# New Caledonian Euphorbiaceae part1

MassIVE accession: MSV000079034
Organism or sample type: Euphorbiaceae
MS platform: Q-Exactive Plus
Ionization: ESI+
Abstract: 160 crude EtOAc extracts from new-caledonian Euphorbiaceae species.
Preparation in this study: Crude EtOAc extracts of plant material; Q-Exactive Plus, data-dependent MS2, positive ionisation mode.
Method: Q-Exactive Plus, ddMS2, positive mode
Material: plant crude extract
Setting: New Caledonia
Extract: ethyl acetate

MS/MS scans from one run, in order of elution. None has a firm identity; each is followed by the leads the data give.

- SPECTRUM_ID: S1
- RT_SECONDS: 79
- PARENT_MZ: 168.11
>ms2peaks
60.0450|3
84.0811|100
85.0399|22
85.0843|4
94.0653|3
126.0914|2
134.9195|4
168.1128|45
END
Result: Fragments with one fitting formula: 84.0811 C5H10N+. Possible markers: 84.0811 (lysine or pipecolate immonium).

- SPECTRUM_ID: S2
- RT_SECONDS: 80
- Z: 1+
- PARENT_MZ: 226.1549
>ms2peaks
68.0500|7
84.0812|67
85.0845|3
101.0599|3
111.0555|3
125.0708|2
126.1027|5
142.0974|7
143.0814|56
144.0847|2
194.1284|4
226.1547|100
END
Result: Fragments with one fitting formula: 143.0814 C6H11N2O2+, 84.0812 C5H10N+, 68.0500 C4H6N+. Possible markers: 84.0812 (lysine or pipecolate immonium).

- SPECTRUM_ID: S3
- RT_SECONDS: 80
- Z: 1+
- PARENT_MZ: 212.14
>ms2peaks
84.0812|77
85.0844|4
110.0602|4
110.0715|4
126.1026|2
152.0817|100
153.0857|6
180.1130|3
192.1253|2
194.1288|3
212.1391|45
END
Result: Fragments with one fitting formula: 152.0817 C7H10N3O+, 84.0812 C5H10N+. Possible markers: 84.0812 (lysine or pipecolate immonium).

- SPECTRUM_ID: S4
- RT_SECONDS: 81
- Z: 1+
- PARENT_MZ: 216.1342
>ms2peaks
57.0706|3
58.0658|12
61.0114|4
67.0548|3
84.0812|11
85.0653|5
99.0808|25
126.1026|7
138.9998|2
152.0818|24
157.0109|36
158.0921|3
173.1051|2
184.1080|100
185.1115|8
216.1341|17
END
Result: Fragments with one fitting formula: 99.0808 C6H11O+, 84.0812 C5H10N+, 58.0658 C3H8N+.

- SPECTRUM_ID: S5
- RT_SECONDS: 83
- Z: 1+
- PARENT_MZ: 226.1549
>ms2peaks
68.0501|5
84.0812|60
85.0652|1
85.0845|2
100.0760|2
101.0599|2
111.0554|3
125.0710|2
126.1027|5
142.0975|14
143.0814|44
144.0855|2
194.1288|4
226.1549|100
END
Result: Fragments with one fitting formula: 143.0814 C6H11N2O2+, 142.0975 C6H12N3O+, 84.0812 C5H10N+. Possible markers: 84.0812 (lysine or pipecolate immonium).

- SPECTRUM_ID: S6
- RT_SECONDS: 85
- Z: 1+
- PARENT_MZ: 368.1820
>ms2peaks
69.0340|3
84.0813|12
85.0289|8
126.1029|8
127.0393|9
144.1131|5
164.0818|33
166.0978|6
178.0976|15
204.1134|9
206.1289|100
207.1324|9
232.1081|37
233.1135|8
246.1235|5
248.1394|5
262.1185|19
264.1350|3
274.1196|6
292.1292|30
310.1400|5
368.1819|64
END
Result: Fragments with one fitting formula: 127.0393 C6H7O3+, 85.0289 C4H5O2+, 84.0813 C5H10N+.

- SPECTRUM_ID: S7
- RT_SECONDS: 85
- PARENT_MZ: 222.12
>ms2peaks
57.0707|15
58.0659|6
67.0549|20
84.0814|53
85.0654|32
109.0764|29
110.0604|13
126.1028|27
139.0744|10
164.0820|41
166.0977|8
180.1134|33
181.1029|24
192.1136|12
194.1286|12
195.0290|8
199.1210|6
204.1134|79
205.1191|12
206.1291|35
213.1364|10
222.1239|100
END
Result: Fragments with one fitting formula: 109.0764 C6H9N2+, 85.0654 C5H9O+, 84.0814 C5H10N+. Possible markers: 84.0814 (lysine or pipecolate immonium).

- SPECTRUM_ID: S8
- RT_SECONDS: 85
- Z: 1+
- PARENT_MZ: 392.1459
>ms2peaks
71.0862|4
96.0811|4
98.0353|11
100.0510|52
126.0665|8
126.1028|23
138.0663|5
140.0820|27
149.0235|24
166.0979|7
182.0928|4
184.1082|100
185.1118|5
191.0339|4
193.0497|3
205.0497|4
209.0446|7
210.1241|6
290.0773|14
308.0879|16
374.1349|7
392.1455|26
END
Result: Fragments with one fitting formula: 140.0820 C6H10N3O+, 100.0510 C3H6N3O+, 98.0353 C3H4N3O+.

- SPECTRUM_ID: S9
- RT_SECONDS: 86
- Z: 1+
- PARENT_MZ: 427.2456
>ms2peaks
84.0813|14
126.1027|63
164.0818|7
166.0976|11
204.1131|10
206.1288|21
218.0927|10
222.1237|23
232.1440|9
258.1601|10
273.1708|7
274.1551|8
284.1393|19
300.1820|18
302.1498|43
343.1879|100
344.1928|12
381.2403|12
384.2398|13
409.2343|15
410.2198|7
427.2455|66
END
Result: Fragments with one fitting formula: 166.0976 C8H12N3O+, 84.0813 C5H10N+.

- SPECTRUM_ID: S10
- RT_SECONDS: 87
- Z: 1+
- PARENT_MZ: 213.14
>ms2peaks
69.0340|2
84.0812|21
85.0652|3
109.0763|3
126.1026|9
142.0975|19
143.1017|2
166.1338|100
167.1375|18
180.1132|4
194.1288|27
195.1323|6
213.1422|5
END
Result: Unassigned.

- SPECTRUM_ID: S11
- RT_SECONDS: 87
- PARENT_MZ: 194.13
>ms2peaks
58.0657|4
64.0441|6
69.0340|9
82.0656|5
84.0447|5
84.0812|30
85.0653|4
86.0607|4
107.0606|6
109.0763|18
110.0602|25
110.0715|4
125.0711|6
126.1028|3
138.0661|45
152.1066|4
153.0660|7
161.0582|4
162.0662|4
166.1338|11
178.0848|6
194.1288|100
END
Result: Fragments with one fitting formula: 138.0661 C6H8N3O+, 110.0602 C6H8NO+, 84.0812 C5H10N+. Possible markers: 84.0812 (lysine or pipecolate immonium).

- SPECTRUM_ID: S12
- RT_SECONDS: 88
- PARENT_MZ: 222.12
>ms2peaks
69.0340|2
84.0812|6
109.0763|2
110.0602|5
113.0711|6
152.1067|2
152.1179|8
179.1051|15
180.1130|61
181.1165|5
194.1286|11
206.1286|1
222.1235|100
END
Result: Fragments with one fitting formula: 152.1179 C8H14N3+, 113.0711 C5H9N2O+, 84.0812 C5H10N+.

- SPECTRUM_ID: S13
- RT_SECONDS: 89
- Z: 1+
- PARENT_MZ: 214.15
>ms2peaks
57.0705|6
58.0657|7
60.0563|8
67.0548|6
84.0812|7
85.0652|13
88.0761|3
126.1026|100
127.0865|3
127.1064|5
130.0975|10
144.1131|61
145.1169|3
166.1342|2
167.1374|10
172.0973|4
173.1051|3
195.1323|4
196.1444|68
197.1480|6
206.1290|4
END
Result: No confident match or formula.

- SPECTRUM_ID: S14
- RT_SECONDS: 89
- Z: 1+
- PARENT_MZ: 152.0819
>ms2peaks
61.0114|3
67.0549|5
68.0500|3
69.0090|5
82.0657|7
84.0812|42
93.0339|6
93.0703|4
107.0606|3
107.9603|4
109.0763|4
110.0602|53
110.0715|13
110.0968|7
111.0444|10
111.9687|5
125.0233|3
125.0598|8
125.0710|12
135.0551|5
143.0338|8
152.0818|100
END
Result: Fragments with one fitting formula: 110.0715 C5H8N3+, 110.0602 C6H8NO+, 84.0812 C5H10N+. Possible markers: 110.0715 (histidine immonium), 84.0812 (lysine or pipecolate immonium).

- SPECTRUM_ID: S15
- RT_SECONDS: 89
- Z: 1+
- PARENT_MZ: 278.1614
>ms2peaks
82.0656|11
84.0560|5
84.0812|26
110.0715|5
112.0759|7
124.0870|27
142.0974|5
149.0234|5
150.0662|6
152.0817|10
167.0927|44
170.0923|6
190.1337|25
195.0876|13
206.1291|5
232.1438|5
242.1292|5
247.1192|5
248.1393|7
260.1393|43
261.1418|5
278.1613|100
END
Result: Fragments with one fitting formula: 167.0927 C7H11N4O+, 124.0870 C6H10N3+, 84.0812 C5H10N+. Possible markers: 84.0812 (lysine or pipecolate immonium).

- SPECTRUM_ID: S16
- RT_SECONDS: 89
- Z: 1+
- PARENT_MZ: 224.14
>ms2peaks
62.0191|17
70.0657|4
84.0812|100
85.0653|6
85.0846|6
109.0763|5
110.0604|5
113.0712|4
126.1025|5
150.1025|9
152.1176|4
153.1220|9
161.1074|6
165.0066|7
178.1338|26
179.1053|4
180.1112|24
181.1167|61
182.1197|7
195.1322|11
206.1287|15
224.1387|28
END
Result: Fragments with one fitting formula: 150.1025 C8H12N3+, 85.0653 C5H9O+, 84.0812 C5H10N+. Possible markers: 84.0812 (lysine or pipecolate immonium).

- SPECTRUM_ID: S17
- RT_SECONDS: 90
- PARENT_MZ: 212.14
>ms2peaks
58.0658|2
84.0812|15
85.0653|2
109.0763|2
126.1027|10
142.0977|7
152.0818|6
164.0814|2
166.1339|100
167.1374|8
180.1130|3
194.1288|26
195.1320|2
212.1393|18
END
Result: Fragments with one fitting formula: 166.1339 C9H16N3+, 142.0977 C6H12N3O+, 84.0812 C5H10N+. Possible markers: 84.0812 (lysine or pipecolate immonium).

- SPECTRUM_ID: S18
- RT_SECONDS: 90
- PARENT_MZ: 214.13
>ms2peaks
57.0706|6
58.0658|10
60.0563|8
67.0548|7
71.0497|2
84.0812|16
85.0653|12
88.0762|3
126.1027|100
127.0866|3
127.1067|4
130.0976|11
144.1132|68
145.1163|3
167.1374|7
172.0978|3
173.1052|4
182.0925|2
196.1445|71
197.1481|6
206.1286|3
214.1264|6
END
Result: Fragments with one fitting formula: 144.1132 C6H14N3O+, 130.0976 C5H12N3O+, 84.0812 C5H10N+. Possible markers: 84.0812 (lysine or pipecolate immonium).

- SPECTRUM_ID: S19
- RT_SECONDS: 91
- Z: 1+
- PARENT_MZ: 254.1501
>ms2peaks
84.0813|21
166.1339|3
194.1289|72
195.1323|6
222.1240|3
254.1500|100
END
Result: Fragments with one fitting formula: 84.0813 C5H10N+. Possible markers: 84.0813 (lysine or pipecolate immonium).

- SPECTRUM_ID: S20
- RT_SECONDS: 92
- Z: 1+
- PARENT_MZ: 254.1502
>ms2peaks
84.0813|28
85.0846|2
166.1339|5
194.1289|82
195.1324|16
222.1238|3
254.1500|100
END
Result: Fragments with one fitting formula: 166.1339 C9H16N3+, 84.0813 C5H10N+. Possible markers: 84.0813 (lysine or pipecolate immonium).

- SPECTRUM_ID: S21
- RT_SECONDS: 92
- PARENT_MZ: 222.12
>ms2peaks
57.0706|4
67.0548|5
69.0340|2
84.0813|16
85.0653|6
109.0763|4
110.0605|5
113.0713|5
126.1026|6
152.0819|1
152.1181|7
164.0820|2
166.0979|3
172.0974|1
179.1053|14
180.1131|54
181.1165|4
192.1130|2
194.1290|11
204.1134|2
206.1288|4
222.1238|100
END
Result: Fragments with one fitting formula: 152.1181 C8H14N3+, 85.0653 C5H9O+, 84.0813 C5H10N+. Possible markers: 84.0813 (lysine or pipecolate immonium).

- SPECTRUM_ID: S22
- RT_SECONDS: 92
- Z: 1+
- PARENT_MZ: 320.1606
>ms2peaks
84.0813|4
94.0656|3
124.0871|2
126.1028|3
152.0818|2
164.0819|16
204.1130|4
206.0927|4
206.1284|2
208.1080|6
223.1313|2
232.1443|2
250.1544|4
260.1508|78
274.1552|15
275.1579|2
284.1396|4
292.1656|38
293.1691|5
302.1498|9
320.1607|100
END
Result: Fragments with one fitting formula: 84.0813 C5H10N+.
